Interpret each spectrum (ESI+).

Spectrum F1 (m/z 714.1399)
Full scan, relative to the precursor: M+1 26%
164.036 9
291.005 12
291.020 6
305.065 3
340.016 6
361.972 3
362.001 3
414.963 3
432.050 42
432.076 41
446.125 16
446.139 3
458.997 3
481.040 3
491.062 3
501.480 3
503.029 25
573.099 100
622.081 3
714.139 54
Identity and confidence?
Formula candidates: C31H28N3O17+, score 0.12. Observed at 5.8 min.

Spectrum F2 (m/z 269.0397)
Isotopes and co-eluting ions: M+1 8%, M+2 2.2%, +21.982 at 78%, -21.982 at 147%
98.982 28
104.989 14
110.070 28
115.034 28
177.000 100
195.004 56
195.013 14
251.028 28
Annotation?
Ion formula C6H15NaO8P+; adduct and structure open. This ion alone may not settle the call. Observed at 5.8 min.

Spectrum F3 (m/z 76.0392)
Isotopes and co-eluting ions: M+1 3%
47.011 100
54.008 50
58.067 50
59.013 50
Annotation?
Best ion formula, uncertain: C2H6NO2+. Likely class: Carboxylic acids and derivatives. (p = 0.88). Observed at 5.8 min.
Peaks:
- 59.013 C2H3O2+
- 47.011 CH3O2+

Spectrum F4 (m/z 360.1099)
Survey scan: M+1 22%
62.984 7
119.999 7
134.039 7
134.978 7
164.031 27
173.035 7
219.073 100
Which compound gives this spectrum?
Best ion formula, uncertain: C14H19N5NaO3S+. This ion alone may not settle the call. (p = 0.77). Observed at 5.8 min.
Peaks:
- 219.073 C9H12N2NaO3+
- 164.031 C6H7NNaO3+
- 62.984 C2NaO+

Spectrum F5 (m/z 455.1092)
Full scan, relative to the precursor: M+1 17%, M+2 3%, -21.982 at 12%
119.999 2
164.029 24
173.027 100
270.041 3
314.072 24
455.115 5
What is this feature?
Formula candidates: C19H23N2O9S+, score 0.09. Observed at 5.8 min.

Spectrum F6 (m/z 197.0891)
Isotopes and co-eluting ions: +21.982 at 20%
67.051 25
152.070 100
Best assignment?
Best ion formula, uncertain: C7H14N2NaO3+. This ion alone may not settle the call. (p = 0.90). Observed at 5.8 min.
Peaks:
- 152.070 C6H11NNaO2+

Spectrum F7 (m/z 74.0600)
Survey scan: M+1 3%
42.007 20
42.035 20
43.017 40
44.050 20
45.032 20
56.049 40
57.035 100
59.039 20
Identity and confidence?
Likely formula C3H7NO ([M+H]+, ion C3H8NO+). (p = 0.97). Observed at 5.8 min.
Candidates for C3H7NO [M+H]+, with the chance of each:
- Propanamide, CCC(N)=O: 0.05
- Dimethylformamide, CN(C)C=O: 0.05
- N-Methylacetamide, CNC(C)=O: 0.05
- Aminoacetone, CC(=O)CN: 0.05
- other: 0.80
Peaks:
- 57.035 C3H5O+
- 56.049 C3H6N+
- 45.032 C2H5O+
- 44.050 C2H6N+
- 43.017 C2H3O+
- 42.035 C2H4N+

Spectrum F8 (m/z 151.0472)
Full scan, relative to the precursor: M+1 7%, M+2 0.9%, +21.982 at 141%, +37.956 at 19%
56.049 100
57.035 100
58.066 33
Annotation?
Best ion formula, uncertain: C5H8N2NaO2+. This ion alone may not settle the call. (p = 0.90). Observed at 5.8 min.
Peaks:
- 58.066 C3H8N+
- 57.035 C3H5O+
- 56.049 C3H6N+

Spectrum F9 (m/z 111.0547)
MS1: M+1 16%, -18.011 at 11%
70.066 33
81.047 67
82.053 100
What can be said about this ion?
[M+H]+ of C5H6N2O, probably Imidazole-4-acetaldehyde, O=CCc1c[nH]cn1. Likely class: Azoles. This scan alone may not settle the call. (p = 0.78). Observed at 5.9 min.
Candidates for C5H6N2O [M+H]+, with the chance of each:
- Imidazole-4-acetaldehyde, O=CCc1c[nH]cn1: 0.78
- other: 0.22

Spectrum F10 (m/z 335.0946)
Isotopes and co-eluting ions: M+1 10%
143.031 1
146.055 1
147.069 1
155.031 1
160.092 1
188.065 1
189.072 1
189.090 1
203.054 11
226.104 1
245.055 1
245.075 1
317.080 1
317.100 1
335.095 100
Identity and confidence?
Best ion formula, uncertain: C11H20NaO10+. (p = 0.62). Observed at 5.8 min.
Peaks:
- 335.095 C11H20NaO10+ (precursor)
- 189.072 C6H14NaO5+
- 155.031 C5H8NaO4+
- 143.031 C4H8NaO4+

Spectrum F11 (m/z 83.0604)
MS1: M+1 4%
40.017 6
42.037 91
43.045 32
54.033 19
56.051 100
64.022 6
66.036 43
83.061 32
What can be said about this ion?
Best ion formula, uncertain: C4H7N2+. Possibly formed in the source. Observed at 5.8 min.

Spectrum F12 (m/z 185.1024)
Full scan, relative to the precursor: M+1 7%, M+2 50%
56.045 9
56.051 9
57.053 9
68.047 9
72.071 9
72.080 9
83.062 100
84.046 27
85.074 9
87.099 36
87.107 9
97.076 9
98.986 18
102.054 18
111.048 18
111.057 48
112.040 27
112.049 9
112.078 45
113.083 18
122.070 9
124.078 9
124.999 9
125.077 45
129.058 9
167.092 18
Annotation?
Mass differences fit H2O to 167.092. Fragments with one fitting formula: 112.040 C5H6NO2+, 102.054 C4H8NO2+, 72.080 C4H10N+. Observed at 5.8 min.

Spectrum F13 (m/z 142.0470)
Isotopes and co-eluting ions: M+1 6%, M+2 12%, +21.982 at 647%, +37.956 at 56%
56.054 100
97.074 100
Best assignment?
Ion formula C4H9NNaO3+; adduct and structure open. This ion alone may not settle the call. Much of the strong signal is not assigned to this ion. Observed at 5.8 min.

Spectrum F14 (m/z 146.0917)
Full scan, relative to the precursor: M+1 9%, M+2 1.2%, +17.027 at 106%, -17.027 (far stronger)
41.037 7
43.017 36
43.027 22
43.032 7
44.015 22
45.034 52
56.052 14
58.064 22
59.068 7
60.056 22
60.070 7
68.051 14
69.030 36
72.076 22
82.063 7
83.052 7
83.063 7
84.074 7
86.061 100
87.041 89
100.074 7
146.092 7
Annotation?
Likely formula C5H11N3O2 ([M+H]+, ion C5H12N3O2+). This scan alone may not settle the call. (p = 0.92). Observed at 5.8 min.
Candidates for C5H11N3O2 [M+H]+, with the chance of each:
- 4-guanidinobutanoic acid, NC(N)=NCCCC(=O)O: 0.31
- 4-(hydrazinylmethylideneamino)butanoic acid, NN=CNCCCC(=O)O: 0.05
- other: 0.64
Peaks:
- 146.092 C5H12N3O2+ (precursor)
- 86.061 C4H8NO+
- 58.064 C3H8N+
- 45.034 C2H5O+
- 41.037 C3H5+

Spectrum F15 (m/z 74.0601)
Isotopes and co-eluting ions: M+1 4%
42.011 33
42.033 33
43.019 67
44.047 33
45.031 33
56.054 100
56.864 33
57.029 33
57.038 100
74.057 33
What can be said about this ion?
Likely formula C3H7NO ([M+H]+, ion C3H8NO+). Much of the strong signal is not assigned to this ion. Observed at 5.8 min.

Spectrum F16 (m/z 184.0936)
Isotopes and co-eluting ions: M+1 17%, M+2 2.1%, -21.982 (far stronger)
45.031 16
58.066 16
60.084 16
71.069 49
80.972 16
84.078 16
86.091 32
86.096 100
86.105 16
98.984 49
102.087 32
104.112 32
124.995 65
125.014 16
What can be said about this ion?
Ion formula C7H15NNaO3+; adduct and structure open. This ion alone may not settle the call. Much of the strong signal is not assigned to this ion. Observed at 5.7 min.

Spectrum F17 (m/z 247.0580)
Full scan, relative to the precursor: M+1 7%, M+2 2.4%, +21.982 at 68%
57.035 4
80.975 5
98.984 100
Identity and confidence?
[M+H]+ of C6H15O8P, probably glycero-3-phospho-(1'-glycerol), O=P(O)(OCC(O)CO)OCC(O)CO. (p = 0.70). Observed at 5.8 min.
Candidates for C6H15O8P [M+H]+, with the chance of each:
- glycero-3-phospho-(1'-glycerol), O=P(O)(OCC(O)CO)OCC(O)CO: 0.70
- O=P(O)(OCC(O)CO)OC(CO)CO: 0.04
- other: 0.26
Peaks:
- 98.984 H4O4P+
- 80.975 H2O3P+
- 57.035 C3H5O+

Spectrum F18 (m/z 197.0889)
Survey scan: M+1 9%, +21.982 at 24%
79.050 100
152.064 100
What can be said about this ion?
Best ion formula, uncertain: C7H14N2NaO3+. This ion alone may not settle the call. (p = 0.90). Observed at 5.7 min.

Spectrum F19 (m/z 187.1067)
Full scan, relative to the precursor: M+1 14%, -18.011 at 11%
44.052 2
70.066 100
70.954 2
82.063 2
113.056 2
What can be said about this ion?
Best ion formula, uncertain: C8H15N2O3+. Likely class: Carboxylic acids and derivatives. (p = 0.77). Observed at 5.8 min.
Candidates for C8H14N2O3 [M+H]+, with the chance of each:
- Alanyl-proline, CC(N)C(=O)N1CCCC1C(=O)O: 0.26
- Methyl prolylglycinate, COC(=O)CNC(=O)C1CCCN1: 0.04
- other: 0.70
Peaks:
- 70.066 C4H8N+

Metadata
Organism: Homo sapiens
MS platform: ABI Sciex 6600 TripleTOF
Study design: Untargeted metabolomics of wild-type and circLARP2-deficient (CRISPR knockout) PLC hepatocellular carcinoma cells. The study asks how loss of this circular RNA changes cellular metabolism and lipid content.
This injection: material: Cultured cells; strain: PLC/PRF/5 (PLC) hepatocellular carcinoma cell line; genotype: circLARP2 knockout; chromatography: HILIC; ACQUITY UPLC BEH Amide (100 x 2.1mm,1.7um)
Title: A Mammalian Conserved Circular RNA CircLARP2 Regulates Hepatocellular Carcinoma Metastasis and Lipid Metabolism (Part 1)
